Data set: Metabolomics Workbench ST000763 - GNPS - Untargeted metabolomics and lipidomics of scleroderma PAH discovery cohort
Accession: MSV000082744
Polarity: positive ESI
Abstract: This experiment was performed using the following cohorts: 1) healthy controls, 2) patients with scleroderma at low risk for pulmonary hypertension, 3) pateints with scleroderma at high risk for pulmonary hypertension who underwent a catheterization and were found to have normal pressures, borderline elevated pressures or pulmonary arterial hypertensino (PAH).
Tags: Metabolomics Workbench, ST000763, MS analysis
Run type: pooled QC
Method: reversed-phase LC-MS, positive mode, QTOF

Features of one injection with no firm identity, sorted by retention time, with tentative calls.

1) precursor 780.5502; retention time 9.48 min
780.552 100 C42H80NNaO8P+ (precursor)
745.623 16
721.475 8 C39H71NaO8P+ (C3H9N lost)
597.484 8
475.329 4
184.072 3
763.632 2
474.332 2
59.062 2
727.613 2
575.512 2
733.591 2
222.047 2
223.044 1
744.469 1
463.300 1
146.981 1 C2H5NaO4P+
462.283 1
221.046 1 C11H9O5+
195.014 1
491.329 1
551.501 1
715.571 1
Best ion formula, uncertain: C42H80NNaO8P+. This scan alone may not settle the call. Estimated probability 0.73.

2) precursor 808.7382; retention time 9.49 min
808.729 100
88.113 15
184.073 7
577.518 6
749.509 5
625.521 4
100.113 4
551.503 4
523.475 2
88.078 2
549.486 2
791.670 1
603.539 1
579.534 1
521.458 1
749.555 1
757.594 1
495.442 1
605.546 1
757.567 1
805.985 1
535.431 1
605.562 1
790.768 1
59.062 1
Low-mass fragments fit 100.113 C6H14N+, 88.113 C5H14N+.

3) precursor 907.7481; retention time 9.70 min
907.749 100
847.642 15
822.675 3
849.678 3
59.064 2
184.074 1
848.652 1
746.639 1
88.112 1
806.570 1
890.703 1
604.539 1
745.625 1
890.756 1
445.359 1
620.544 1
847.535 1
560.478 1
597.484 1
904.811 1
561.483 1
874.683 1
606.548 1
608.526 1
Best ion formula, uncertain: C57H99N2O6+. This ion alone may not settle the call.

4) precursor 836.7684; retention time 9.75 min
88.114 100
577.517 71 C37H69O4+
549.487 33 C35H65O4+
88.077 20
551.505 11 C35H67O4+
523.472 9 C33H63O4+
819.697 7
605.549 7 C39H73O4+
575.496 5
653.599 3
834.086 3
521.453 3
563.462 3
184.073 3
The ion is C52H102NO6+. Likely class: Glycerolipids. Estimated probability 0.99.

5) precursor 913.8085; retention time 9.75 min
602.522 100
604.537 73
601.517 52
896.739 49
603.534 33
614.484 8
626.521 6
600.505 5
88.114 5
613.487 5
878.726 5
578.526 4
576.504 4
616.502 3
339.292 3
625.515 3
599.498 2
The ion is C58H106NO6+. The selected precursor is its M+1 isotope peak.

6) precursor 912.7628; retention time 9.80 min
912.773 100 C57H102NO7+ (precursor)
601.517 21 C39H69O4+
603.535 17 C39H71O4+
577.518 13 C37H69O4+
895.735 11 C57H99O7+ (NH3 lost)
625.513 4
599.502 4 C39H67O4+
88.113 3
613.483 2 C39H65O5+
575.503 1 C37H67O4+
100.113 1
339.288 1 C21H39O3+
877.731 1 C57H97O6+ (H2O + NH3 lost)
615.500 1 C39H67O5+
88.077 1
639.494 1 C41H67O5+
597.477 1
591.486 1
337.275 1
Best ion formula, uncertain: C57H102NO7+.

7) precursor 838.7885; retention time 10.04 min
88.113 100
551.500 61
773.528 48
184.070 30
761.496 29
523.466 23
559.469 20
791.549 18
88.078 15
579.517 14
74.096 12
Low-mass fragments fit 88.113 C5H14N+, 74.096 C4H12N+.

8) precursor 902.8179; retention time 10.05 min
100.113 100
899.921 9
83.086 8 C6H11+
591.532 7 C38H71O4+
74.098 6
899.837 5
598.491 5
Best ion formula, uncertain: C57H108NO6+. Estimated probability 0.78.

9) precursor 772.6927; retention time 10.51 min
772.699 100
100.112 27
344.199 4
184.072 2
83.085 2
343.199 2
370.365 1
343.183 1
Low-mass fragments fit 100.112 C6H14N+, 83.085 C6H11+.

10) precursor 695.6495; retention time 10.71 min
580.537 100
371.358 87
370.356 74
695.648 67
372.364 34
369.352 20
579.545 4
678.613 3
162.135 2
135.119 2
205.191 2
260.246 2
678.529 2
Formula candidates: C43H87N2O2S+ (88% of fragment height).

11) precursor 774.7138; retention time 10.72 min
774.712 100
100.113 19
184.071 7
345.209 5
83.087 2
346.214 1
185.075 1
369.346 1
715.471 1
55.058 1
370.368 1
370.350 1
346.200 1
Low-mass fragments fit 100.113 C6H14N+, 83.087 C6H11+.

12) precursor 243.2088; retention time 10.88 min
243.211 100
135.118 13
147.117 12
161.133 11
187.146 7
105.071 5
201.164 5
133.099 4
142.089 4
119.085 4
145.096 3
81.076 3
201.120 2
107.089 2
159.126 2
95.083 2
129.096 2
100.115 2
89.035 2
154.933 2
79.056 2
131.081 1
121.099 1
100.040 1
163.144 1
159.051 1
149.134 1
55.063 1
Losses from the precursor: C4H8 to 187.146. Low-mass fragments fit 147.117 C11H15+, 135.118 C10H15+, 119.085 C9H11+, 100.040 C4H6NO2+.

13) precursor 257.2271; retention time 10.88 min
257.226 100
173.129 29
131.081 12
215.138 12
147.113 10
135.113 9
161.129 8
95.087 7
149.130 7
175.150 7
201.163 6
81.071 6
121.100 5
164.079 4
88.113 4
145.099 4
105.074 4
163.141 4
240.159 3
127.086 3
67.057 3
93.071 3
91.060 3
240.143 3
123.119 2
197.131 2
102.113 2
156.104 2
The ion is C19H29+. This scan alone may not settle the call.

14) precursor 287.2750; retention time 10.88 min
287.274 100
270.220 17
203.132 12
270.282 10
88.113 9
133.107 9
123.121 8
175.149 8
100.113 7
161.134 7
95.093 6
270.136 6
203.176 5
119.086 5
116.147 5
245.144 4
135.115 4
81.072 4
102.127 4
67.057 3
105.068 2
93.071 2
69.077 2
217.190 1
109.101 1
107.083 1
Best ion formula, uncertain: C21H35+. This scan alone may not settle the call.

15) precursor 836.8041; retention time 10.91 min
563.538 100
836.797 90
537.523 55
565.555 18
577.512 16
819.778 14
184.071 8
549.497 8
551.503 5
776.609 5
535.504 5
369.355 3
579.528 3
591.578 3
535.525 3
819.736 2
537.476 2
Losses from the precursor: NH3 to 819.778. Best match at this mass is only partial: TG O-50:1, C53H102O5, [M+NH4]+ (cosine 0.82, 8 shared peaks).

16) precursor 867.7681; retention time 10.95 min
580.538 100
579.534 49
Best ion formula, uncertain: C53H103O8+. This scan alone may not settle the call.

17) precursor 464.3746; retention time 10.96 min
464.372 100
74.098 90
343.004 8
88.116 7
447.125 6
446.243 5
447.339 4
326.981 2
Best ion formula, uncertain: C28H50NO4+. This scan alone may not settle the call.

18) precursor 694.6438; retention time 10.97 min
579.534 100 C40H69NO+•
369.351 12 C27H45+
694.647 6 C47H84NO2+ (precursor)
Best ion formula, uncertain: C47H84NO2+. Estimated probability 0.78.

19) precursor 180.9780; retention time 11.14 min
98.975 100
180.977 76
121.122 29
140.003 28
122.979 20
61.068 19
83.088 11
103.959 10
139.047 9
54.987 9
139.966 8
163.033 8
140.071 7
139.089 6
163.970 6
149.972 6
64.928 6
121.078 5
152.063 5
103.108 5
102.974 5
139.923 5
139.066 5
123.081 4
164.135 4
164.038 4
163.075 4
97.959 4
Reads as inorganic or metal-containing ion. This scan alone may not settle the call. Estimated probability 0.78.
